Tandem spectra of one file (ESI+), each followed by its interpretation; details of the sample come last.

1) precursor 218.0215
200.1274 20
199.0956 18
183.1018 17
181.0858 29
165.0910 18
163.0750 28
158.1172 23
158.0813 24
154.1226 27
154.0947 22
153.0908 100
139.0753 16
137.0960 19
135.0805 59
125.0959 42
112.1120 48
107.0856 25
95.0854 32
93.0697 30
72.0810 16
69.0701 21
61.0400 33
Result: Small ions: 69.0701 C5H9+. Formula: undetermined. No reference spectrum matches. tR 1.3 min.

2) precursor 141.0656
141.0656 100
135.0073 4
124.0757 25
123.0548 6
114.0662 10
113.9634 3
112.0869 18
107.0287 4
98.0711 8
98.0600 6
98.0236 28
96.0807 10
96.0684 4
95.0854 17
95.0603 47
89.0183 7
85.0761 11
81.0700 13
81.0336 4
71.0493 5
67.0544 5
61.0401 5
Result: Ion C6H9N2O2+, likely [M+H]+ of C6H8N2O2; structure open. tR 1.4 min.

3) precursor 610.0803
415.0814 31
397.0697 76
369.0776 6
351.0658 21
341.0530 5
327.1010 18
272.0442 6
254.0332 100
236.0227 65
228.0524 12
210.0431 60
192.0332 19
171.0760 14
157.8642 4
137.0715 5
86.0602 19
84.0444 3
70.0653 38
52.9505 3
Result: Small ions: 171.0760 C7H11N2O3+, 86.0602 C4H8NO+, 70.0653 C4H8N+. Commonly read as 70.0653 (proline immonium), though other structures fit. Formula: undetermined. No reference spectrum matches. tR 1.4 min.

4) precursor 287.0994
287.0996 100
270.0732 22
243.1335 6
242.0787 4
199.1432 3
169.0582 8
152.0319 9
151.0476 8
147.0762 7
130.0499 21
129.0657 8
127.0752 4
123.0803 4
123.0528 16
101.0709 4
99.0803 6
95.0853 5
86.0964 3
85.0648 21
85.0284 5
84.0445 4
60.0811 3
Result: [M+Na]+ of C13H16N2O4; best candidate, uncertain: Phenylacetylglutamine, NC(=O)CCC(NC(=O)Cc1ccccc1)C(=O)O. Class: Carboxylic acids and derivatives. Estimated probability 0.64. tR 1.4 min.
Candidates for C13H16N2O4 [M+Na]+, with the chance of each: Phenylacetylglutamine, NC(=O)CCC(NC(=O)Cc1ccccc1)C(=O)O (0.64) | none of these (0.36)
Annotated peaks: 287.0996 precursor | 270.0732 C13H13NNaO4+ (NH3 lost) | 242.0787 C12H13NNaO3+ (CH3NO lost) | 169.0582 C5H10N2NaO3+ (C8H6O lost) | 152.0319 C5H7NNaO3+ (C8H9NO lost) | 151.0476 C5H8N2NaO2+ (C8H8O2 lost) | 147.0762 C5H11N2O3+ (C8H5NaO lost) | 130.0499 C5H8NO3+ (C8H8NNaO lost) | 129.0657 C5H9N2O2+ (C8H7NaO2 lost) | 127.0752 C7H11O2+ (C6H5N2NaO2 lost) | 123.0803 C8H11O+ (C5H5N2NaO3 lost) | 123.0528 C4H8N2NaO+ (C9H8O3 lost) | 101.0709 C4H9N2O+ (C9H7NaO3 lost) | 99.0803 C6H11O+ (C7H5N2NaO3 lost) | 95.0853 C7H11+ (C6H5N2NaO4 lost) | 86.0964 C5H12N+ | 85.0648 C5H9O+ | 85.0284 C4H5O2+ | 84.0445 C4H6NO+ | 60.0811 C3H10N+

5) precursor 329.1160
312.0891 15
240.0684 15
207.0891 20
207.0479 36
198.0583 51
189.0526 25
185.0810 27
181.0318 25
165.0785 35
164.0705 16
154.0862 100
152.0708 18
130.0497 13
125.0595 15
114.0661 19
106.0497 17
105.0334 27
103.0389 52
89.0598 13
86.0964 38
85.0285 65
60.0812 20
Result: Ion C14H21N2O5S+, likely [M+H]+ of C14H20N2O5S; structure open. Estimated probability 0.79. tR 1.4 min.
Annotated peaks: 312.0891 C14H18NO5S+ (NH3 lost) | 240.0684 C11H14NO3S+ (C3H7NO2 lost) | 207.0891 C11H13NO3+• | 207.0479 C11H11O2S+ (C3H10N2O3 lost) | 198.0583 C9H12NO2S+ (C5H9NO3 lost) | 185.0810 C9H13O4+ (C5H8N2OS lost) | 181.0318 C9H9O2S+ (C5H12N2O3 lost) | 165.0785 C9H11NO2+• | 164.0705 C9H10NO2+ (C5H11NO3S lost) | 154.0862 C8H12NO2+ (C6H9NO3S lost) | 152.0708 C8H10NO2+ (C6H11NO3S lost) | 130.0497 C5H8NO3+ (C9H13NO2S lost) | 125.0595 C7H9O2+ | 106.0497 C3H8NO3+ | 105.0334 C7H5O+ | 103.0389 C4H7O3+ | 89.0598 C4H9O2+ | 86.0964 C5H12N+ | 85.0285 C4H5O2+ | 60.0812 C3H10N+

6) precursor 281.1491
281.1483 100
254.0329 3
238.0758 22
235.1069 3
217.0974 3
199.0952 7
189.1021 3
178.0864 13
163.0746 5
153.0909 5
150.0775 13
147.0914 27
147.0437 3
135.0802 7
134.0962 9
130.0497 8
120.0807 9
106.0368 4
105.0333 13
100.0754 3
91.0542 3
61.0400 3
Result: Precursor loses C2H6O to 235.1069. Small ions: 150.0775 C6H8N5+, 147.0914 C9H11N2+, 135.0802 C9H11O+, 134.0962 C9H12N+, 130.0497 C5H8NO3+, 120.0807 C8H10N+, 91.0542 C7H7+. Commonly read as 120.0807 (phenylalanine immonium), though other structures fit. Formula: undetermined. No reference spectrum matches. tR 1.4 min.

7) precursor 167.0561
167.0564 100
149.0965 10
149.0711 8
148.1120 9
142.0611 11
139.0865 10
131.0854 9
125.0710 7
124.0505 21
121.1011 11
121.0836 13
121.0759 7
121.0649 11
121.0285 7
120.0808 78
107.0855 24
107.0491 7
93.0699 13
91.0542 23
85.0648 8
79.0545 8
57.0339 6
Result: Ion C6H7N4O2+, likely [M+H]+ of C6H6N4O2; structure open. Much of the strong signal is not assigned to this ion. tR 1.4 min.

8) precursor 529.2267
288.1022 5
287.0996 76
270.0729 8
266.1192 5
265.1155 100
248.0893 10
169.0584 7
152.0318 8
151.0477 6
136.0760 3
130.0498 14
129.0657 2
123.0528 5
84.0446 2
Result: Tentative composition C26H33N4O8+. Estimated probability 0.80. tR 1.4 min.
Annotated peaks: 130.0498 C5H8NO3+

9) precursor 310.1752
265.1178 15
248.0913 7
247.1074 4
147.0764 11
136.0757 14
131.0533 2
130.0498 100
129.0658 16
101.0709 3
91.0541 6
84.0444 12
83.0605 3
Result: Tentative composition C15H24N3O4+. Class: Carboxylic acids and derivatives. Estimated probability 0.89. tR 1.4 min.
Annotated peaks: 265.1178 C13H17N2O4+ (C2H7N lost) | 247.1074 C13H15N2O3+ (C2H9NO lost) | 147.0764 C5H11N2O3+ (C10H13NO lost) | 136.0757 C8H10NO+ (C7H14N2O3 lost) | 130.0498 C5H8NO3+ (C10H16N2O lost) | 129.0658 C5H9N2O2+ (C10H15NO2 lost) | 91.0541 C7H7+ | 84.0444 C4H6NO+

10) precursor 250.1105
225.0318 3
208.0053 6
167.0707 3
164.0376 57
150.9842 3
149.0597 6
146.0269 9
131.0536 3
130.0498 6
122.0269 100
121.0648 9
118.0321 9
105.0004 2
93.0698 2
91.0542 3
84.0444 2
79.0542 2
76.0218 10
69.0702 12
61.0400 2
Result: Ion C10H20NO4S+, likely [M+H]+ of C10H19NO4S; structure open. Class: Carboxylic acids and derivatives. Estimated probability 0.72. tR 1.4 min.
Candidates for C10H19NO4S [M+H]+, with the chance of each: N-acetylfelinine*, CC(=O)NC(CSC(C)(C)CCO)C(=O)O (0.18) | none of these (0.82)
Annotated peaks: 164.0376 C5H10NO3S+ (C5H10O lost) | 149.0597 C9H9O2+ (CH11NO2S lost) | 146.0269 C5H8NO2S+ (C5H12O2 lost) | 130.0498 C5H8NO3+ (C5H12OS lost) | 122.0269 C3H8NO2S+ (C7H12O2 lost) | 121.0648 C8H9O+ (C2H11NO3S lost) | 118.0321 C4H8NOS+ (C6H12O3 lost) | 76.0218 C2H6NS+ (C8H14O4 lost) | 69.0702 C5H9+ (C5H11NO4S lost)

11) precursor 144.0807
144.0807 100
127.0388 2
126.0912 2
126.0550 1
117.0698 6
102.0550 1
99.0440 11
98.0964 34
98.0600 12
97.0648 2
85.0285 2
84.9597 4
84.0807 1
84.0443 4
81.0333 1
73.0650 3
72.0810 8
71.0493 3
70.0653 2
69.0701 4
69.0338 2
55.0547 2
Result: Tentative composition C10H10N+. This scan alone may not settle the call. tR 1.4 min.

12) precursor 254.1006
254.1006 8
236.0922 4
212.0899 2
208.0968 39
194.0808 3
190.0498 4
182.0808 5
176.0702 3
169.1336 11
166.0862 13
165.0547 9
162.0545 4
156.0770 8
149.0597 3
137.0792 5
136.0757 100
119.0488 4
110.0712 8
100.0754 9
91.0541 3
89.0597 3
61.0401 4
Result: [M+H]+ of C12H15NO5; best candidate, uncertain: N-Lactoyl-tyrosine (N-Lac-Tyr), CC(O)C(=O)NC(Cc1ccc(O)cc1)C(=O)O. This scan alone may not settle the call. Estimated probability 0.56. tR 1.4 min.
Candidates for C12H15NO5 [M+H]+, with the chance of each: N-Lactoyl-tyrosine (N-Lac-Tyr), CC(O)C(=O)NC(Cc1ccc(O)cc1)C(=O)O (0.56) | none of these (0.44)
Annotated peaks: 254.1006 precursor | 208.0968 C11H14NO3+ (CH2O2 lost) | 190.0498 C10H8NO3+ (C2H8O2 lost) | 182.0808 C9H12NO3+ (C3H4O2 lost) | 166.0862 C9H12NO2+ (C3H4O3 lost) | 165.0547 C9H9O3+ (C3H7NO2 lost) | 162.0545 C9H8NO2+ (C3H8O3 lost) | 136.0757 C8H10NO+ (C4H6O4 lost) | 100.0754 C5H10NO+ (C7H6O4 lost)

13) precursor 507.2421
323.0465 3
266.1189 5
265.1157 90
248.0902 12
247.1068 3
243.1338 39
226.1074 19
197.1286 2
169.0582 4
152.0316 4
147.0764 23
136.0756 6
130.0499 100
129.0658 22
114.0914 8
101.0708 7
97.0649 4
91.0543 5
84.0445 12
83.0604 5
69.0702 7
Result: Tentative composition C22H36N4NaO8+. This scan alone may not settle the call. Estimated probability 0.76. tR 1.4 min.
Annotated peaks: 265.1157 C11H18N2NaO4+ | 243.1338 C11H19N2O4+ | 226.1074 C11H16NO4+ | 147.0764 C5H11N2O3+ | 136.0756 C8H10NO+ | 130.0499 C5H8NO3+ | 129.0658 C5H9N2O2+ | 114.0914 C6H12NO+ | 101.0708 C4H9N2O+ | 91.0543 C7H7+ | 84.0445 C4H6NO+ | 83.0604 C4H7N2+ | 69.0702 C5H9+

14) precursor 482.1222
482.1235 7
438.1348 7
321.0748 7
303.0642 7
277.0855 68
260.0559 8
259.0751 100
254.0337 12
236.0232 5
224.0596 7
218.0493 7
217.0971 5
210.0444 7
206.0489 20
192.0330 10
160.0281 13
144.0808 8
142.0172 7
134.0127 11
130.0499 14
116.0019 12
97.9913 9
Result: Small ions: 144.0808 C10H10N+, 130.0499 C5H8NO3+. Formula: undetermined. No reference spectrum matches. tR 1.4 min.

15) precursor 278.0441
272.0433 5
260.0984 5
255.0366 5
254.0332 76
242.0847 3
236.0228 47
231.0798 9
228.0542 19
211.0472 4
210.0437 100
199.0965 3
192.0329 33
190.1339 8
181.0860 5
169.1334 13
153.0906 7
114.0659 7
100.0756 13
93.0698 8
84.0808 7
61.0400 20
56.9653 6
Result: Small ions: 114.0659 C4H8N3O+, 100.0756 C5H10NO+, 93.0698 C7H9+, 84.0808 C5H10N+. Formula: undetermined. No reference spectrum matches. tR 1.4 min.

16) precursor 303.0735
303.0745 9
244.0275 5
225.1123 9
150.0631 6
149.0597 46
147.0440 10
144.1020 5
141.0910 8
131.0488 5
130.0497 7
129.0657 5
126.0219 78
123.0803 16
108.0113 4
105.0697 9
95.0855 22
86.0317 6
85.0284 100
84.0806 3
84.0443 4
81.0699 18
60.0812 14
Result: Small ions: 141.0910 C8H13O2+, 130.0497 C5H8NO3+, 123.0803 C8H11O+, 105.0697 C8H9+, 95.0855 C7H11+, 85.0284 C4H5O2+, 81.0699 C6H9+, 60.0812 C3H10N+. Commonly read as 85.0284 (the acylcarnitine marker), though other structures fit. Ranked ion formulas (unconfirmed): C12H16ClN2O5+ (87% of fragment height). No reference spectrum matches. tR 1.4 min.

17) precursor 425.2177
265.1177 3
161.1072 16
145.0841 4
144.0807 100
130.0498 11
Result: Ranked ion formulas (unconfirmed): C23H29N4O4+ (100% of fragment height). If right, neutral C23H28N4O4, [M+H]+. If C23H29N4O4+: peaks explained: 161.1072 C10H13N2+, 144.0807 C10H10N+, 130.0498 C5H8NO3+. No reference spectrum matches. tR 1.4 min.

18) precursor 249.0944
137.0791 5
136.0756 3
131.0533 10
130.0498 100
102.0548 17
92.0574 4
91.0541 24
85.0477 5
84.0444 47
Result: Tentative composition C13H14NO4+. The selected precursor is its M+1 isotope peak. Estimated probability 0.71. tR 1.5 min.

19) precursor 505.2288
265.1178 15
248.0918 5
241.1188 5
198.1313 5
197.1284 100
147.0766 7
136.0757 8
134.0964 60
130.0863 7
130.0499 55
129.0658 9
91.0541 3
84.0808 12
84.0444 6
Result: Small ions: 147.0766 C5H11N2O3+, 136.0757 C8H10NO+, 134.0964 C9H12N+, 130.0863 C6H12NO2+, 130.0499 C5H8NO3+, 129.0658 C5H9N2O2+, 84.0808 C5H10N+, 84.0444 C4H6NO+. Ranked ion formulas (unconfirmed): C24H33N4O8+ (94% of fragment height). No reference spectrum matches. tR 1.5 min.

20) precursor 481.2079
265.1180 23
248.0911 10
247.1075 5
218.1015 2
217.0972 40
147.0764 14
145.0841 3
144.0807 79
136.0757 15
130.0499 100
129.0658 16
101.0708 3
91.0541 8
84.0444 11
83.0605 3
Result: Small ions: 147.0764 C5H11N2O3+, 144.0807 C10H10N+, 136.0757 C8H10NO+, 130.0499 C5H8NO3+, 129.0658 C5H9N2O2+, 91.0541 C7H7+, 84.0444 C4H6NO+. Commonly read as 136.0757 (tyrosine immonium), though other structures fit. Ranked ion formulas (unconfirmed): C25H29N4O6+ (96% of fragment height). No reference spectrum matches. tR 1.6 min.

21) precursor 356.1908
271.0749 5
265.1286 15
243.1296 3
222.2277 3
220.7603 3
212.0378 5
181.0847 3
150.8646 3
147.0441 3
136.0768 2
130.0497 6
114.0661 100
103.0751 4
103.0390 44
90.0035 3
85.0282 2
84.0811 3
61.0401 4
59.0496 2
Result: Composition C14H30NO9+; not identified further. This scan alone may not settle the call. tR 1.6 min.

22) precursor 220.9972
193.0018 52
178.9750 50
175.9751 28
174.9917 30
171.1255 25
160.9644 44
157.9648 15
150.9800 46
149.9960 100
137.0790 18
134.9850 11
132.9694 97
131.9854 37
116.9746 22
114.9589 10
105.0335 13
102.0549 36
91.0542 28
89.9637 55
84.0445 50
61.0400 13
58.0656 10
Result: Reads as inorganic or metal-containing ion. Estimated probability 0.80. tR 1.7 min.

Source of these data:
Organism: Homo sapiens
Instrument: Q Exactive
Study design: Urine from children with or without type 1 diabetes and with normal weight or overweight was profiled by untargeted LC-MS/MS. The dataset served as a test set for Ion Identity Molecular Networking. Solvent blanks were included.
Method: C18 RP-UHPLC, positive mode, Q Exactive
Material: urine
Data set: IIN - Seed Urine Data
